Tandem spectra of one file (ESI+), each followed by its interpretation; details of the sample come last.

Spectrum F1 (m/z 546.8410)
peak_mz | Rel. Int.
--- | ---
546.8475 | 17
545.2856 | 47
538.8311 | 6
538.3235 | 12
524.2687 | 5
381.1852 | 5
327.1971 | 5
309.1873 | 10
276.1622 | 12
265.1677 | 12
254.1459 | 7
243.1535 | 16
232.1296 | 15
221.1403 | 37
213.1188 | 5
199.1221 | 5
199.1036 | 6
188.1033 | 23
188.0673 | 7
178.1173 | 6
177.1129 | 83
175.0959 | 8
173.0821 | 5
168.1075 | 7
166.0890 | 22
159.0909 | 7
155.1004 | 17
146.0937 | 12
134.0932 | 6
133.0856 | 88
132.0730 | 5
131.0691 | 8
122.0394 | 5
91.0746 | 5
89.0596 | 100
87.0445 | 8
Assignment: Low-mass fragments fit 159.0909 C10H11N2+, 91.0746 C4H11O2+, 89.0596 C4H9O2+, 87.0445 C4H7O2+. Formula: undetermined. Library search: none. tR 3.5 min.

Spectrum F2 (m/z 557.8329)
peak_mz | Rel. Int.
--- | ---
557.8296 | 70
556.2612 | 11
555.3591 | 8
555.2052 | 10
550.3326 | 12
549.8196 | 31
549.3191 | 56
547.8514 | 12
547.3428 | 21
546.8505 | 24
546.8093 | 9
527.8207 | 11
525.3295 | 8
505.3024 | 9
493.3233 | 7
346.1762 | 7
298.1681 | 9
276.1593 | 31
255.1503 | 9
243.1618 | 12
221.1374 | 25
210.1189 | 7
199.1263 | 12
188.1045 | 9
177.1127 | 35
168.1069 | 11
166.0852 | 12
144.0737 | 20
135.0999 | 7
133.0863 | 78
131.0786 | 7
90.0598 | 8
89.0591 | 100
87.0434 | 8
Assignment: Losses from the precursor: CH2O to 527.8207. Low-mass fragments fit 133.0863 C6H13O3+, 89.0591 C4H9O2+, 87.0434 C4H7O2+. Formula: undetermined. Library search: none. tR 3.5 min.

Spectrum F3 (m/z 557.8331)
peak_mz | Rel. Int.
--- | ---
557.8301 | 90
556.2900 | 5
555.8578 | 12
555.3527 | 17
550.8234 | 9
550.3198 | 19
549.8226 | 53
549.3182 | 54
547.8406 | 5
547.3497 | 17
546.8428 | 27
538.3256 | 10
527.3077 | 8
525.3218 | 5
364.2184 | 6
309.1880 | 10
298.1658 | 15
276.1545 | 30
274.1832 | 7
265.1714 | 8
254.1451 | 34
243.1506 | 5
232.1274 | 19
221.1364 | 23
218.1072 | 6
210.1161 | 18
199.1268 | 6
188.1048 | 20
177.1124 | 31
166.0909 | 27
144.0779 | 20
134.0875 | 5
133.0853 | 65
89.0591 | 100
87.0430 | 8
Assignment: Low-mass fragments fit 89.0591 C4H9O2+, 87.0430 C4H7O2+. Formula: undetermined. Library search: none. tR 3.5 min.

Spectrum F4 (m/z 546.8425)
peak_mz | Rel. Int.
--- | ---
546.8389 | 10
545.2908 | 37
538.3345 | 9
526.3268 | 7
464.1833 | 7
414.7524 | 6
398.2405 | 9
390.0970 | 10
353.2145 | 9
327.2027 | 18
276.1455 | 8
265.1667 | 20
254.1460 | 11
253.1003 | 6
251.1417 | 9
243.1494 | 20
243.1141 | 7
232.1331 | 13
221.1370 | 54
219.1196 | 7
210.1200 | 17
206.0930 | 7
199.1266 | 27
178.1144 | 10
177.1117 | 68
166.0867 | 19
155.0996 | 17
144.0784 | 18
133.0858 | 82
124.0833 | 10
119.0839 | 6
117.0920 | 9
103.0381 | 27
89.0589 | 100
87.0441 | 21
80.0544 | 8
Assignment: Low-mass fragments fit 166.0867 C9H12NO2+, 103.0381 C4H7O3+, 89.0589 C4H9O2+, 87.0441 C4H7O2+. Formula: undetermined. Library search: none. tR 3.5 min.

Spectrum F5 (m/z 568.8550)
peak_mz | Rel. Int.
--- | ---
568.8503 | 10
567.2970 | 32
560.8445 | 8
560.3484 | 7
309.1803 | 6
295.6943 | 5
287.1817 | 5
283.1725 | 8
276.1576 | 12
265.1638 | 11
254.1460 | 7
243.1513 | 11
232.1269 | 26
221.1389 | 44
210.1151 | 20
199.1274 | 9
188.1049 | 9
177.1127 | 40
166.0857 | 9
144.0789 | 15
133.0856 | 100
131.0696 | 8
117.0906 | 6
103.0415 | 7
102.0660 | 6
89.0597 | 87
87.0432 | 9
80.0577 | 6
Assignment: Low-mass fragments fit 89.0597 C4H9O2+, 87.0432 C4H7O2+. Formula: undetermined. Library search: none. tR 3.5 min.

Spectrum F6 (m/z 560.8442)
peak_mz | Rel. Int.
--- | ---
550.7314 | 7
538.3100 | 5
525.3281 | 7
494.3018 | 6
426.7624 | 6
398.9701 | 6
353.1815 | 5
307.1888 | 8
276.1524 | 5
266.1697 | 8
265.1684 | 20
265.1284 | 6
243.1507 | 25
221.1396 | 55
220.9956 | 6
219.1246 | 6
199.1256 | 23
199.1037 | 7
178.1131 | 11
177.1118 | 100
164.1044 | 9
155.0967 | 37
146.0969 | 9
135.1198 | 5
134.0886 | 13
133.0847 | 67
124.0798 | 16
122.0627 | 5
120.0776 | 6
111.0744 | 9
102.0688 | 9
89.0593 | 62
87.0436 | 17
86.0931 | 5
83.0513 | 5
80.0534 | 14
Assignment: Low-mass fragments fit 146.0969 C10H12N+, 89.0593 C4H9O2+, 87.0436 C4H7O2+. Formula: undetermined. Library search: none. tR 3.6 min.

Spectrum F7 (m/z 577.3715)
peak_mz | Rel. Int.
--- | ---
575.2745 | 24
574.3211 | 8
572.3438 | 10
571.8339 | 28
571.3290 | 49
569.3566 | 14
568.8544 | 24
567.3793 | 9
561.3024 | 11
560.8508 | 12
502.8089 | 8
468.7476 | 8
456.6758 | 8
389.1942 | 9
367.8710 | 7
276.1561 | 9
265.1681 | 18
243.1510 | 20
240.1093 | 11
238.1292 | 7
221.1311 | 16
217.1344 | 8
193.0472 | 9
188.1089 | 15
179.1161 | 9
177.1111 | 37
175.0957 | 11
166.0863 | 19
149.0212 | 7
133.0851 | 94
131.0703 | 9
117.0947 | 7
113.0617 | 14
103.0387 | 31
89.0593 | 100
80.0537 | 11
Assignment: Tentative composition C28H58KO9+. Estimated probability 0.55. tR 3.6 min.
Assigned peaks: 389.1942 C17H34KO7+ loss of C11H24O2 | 243.1510 C15H24K+ | 217.1344 C13H22K+ | 177.1111 C8H17O4+ | 175.0957 C8H15O4+ | 133.0851 C6H13O3+ | 131.0703 C6H11O3+ | 103.0387 C4H7O3+ | 89.0593 C4H9O2+
Candidates for C28H58O9 [M+K]+, with the chance of each: Octaethylene glycol monododecyl ether, CCCCCCCCCCCCOCCOCCOCCOCCOCCOCCOCCOCCO, p=32% | not listed, p=68%

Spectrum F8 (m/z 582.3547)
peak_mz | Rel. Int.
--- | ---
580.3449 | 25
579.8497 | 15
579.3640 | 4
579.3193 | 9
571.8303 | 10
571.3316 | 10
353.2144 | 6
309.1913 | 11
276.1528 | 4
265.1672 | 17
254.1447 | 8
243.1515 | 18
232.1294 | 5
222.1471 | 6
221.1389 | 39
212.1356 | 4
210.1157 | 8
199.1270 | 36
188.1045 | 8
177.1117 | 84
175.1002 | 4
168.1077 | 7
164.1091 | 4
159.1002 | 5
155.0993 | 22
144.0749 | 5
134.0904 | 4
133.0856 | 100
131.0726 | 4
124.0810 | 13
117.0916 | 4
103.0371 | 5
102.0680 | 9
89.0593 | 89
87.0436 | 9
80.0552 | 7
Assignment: Low-mass fragments fit 89.0593 C4H9O2+, 87.0436 C4H7O2+. Formula: undetermined. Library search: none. tR 3.6 min.

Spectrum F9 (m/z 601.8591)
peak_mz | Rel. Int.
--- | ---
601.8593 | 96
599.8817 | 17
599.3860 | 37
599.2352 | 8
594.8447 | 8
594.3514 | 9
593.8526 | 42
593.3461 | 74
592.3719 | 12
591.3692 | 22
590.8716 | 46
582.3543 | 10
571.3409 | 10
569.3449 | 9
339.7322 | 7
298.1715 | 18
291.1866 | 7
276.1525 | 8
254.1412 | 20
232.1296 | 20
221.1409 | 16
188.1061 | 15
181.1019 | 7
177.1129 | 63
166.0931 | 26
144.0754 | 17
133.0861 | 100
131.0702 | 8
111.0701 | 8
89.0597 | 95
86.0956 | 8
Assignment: Low-mass fragments fit 133.0861 C6H13O3+, 89.0597 C4H9O2+, 86.0956 C5H12N+. Formula: undetermined. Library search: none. tR 3.6 min.

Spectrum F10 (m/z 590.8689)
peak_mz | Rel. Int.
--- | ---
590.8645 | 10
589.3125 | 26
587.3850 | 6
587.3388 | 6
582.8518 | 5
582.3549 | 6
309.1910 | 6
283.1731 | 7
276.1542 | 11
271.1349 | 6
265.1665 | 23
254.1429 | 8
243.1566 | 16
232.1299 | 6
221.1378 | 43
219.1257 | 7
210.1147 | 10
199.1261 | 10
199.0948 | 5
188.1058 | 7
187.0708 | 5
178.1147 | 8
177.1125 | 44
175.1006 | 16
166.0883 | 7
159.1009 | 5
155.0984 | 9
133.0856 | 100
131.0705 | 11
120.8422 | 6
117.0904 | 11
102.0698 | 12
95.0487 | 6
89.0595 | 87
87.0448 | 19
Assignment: Low-mass fragments fit 131.0705 C6H11O3+, 89.0595 C4H9O2+, 87.0448 C4H7O2+. Formula: undetermined. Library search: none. tR 3.6 min.

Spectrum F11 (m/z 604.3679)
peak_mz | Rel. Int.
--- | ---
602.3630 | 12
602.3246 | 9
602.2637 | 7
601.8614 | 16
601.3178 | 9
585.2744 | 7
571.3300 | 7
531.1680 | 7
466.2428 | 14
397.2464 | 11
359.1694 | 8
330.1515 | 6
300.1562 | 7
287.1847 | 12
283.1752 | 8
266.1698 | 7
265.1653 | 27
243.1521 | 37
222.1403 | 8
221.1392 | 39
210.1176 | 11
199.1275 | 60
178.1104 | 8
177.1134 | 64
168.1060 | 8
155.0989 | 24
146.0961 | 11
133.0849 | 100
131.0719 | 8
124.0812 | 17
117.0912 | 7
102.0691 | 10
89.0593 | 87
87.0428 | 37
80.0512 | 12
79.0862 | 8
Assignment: Tentative composition C30H54NO11+. A better scan would help confirm this. Estimated probability 0.89. tR 3.6 min.
Assigned peaks: 397.2464 C21H35NO6+• | 359.1694 C17H27O8+ | 287.1847 C15H27O5+ | 283.1752 C12H27O7+ | 265.1653 C12H25O6+ | 221.1392 C10H21O5+ | 177.1134 C11H15NO+• | 146.0961 C10H12N+ | 133.0849 C6H13O3+ | 117.0912 C6H13O2+ | 89.0593 C4H9O2+

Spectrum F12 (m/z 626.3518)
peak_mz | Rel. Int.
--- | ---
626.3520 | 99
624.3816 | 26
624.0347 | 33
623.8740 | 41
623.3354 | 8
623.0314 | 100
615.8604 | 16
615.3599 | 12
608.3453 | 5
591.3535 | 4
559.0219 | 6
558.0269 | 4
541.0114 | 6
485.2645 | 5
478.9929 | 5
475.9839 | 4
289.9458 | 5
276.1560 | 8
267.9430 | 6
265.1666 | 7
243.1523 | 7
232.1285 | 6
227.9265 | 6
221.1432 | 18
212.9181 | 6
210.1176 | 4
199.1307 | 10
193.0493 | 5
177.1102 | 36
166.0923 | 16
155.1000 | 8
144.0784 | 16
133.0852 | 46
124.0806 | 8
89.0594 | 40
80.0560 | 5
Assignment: Tentative composition C30H53NNaO11+. Another ion of the same compound would help confirm this. tR 3.6 min.

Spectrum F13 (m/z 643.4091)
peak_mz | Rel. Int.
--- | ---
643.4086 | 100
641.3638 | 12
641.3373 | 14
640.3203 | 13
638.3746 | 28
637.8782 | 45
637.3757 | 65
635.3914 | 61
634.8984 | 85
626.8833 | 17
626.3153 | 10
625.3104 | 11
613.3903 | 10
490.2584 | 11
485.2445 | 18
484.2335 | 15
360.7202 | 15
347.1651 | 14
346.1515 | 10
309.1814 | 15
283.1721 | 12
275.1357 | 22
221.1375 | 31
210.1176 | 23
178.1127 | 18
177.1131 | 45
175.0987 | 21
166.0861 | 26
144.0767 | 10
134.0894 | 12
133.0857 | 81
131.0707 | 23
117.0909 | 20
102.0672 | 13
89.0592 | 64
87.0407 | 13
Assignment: Low-mass fragments fit 131.0707 C6H11O3+, 89.0592 C4H9O2+. Formula: undetermined. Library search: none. tR 3.6 min.

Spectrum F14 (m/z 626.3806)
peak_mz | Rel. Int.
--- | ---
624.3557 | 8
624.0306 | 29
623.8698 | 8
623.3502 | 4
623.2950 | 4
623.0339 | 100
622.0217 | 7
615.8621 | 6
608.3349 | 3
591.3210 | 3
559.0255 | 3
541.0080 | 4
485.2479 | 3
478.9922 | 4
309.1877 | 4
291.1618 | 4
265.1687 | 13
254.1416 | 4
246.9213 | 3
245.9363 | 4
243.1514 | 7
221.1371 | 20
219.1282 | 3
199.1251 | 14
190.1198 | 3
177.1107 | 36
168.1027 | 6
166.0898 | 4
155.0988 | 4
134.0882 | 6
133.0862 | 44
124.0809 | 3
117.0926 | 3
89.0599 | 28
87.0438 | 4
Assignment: Low-mass fragments fit 133.0862 C6H13O3+, 89.0599 C4H9O2+. Formula: undetermined. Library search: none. tR 3.6 min.

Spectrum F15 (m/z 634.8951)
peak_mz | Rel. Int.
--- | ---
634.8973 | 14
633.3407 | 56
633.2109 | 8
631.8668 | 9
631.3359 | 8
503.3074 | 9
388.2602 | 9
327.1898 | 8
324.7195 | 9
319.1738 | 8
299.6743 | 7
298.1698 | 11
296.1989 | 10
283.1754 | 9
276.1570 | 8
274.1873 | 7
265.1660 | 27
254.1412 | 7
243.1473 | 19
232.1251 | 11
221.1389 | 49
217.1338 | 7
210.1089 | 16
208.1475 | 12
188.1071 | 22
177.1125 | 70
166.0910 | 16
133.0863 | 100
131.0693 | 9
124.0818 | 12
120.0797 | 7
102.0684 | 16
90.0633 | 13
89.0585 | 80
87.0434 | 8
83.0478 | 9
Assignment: Low-mass fragments fit 133.0863 C6H13O3+, 120.0797 C8H10N+, 89.0585 C4H9O2+, 87.0434 C4H7O2+. Formula: undetermined. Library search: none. tR 3.6 min.

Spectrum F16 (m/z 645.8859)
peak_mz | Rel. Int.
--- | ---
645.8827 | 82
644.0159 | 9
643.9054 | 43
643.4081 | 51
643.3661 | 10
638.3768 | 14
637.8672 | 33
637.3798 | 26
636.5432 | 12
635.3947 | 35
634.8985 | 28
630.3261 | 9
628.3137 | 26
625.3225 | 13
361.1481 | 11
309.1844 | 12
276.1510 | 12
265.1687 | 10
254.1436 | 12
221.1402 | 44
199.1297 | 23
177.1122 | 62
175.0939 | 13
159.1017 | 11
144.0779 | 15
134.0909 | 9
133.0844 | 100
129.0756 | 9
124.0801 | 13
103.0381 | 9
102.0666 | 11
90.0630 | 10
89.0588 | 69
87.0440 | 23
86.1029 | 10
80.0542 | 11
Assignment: Low-mass fragments fit 159.1017 C8H15O3+, 103.0381 C4H7O3+, 89.0588 C4H9O2+, 87.0440 C4H7O2+. Formula: undetermined. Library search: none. tR 3.6 min.

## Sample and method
Species: Homo sapiens
Mass spectrometer: maXis
Study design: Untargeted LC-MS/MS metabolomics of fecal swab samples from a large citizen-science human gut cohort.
Material: feces
Extract: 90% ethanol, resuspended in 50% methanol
Clinical group: healthy
Dataset: AmericanGut3K dataset
